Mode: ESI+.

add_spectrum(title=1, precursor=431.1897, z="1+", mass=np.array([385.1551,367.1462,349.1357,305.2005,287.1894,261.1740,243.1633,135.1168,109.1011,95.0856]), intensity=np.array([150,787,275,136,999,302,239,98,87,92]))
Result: Fragments with one fitting formula: 135.1168 C10H15+, 109.1011 C8H13+, 95.0856 C7H11+. Retention time: 336 s.

add_spectrum(title=2, precursor=121.0396, z="1+", mass=np.array([121.0395,104.0574,93.0698,93.0447,91.0543]), intensity=np.array([999,27,12,319,7]), assignment=["C6H5N2O+ (precursor)","","","C5H5N2+",""])
Result: Likely formula C6H4N2O ([M+H]+, ion C6H5N2O+). Retention time: 30 s.

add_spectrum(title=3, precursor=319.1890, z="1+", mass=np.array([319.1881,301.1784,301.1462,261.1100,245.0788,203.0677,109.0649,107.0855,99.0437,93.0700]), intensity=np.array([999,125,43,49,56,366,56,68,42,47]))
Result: Neutral losses: H2O to 301.1784. Fragments with one fitting formula: 109.0649 C7H9O+, 107.0855 C8H11+, 99.0437 C5H7O2+, 93.0700 C7H9+. Retention time: 229 s.

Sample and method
Source given for the study: Homo sapiens
Mass spectrometer: Q Exactive
Preparation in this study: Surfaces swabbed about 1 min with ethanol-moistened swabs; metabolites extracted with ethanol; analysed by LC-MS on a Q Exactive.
Setting: house
Material: surface swab
Extract: ethanol
Project: Homechem LCMS data
MassIVE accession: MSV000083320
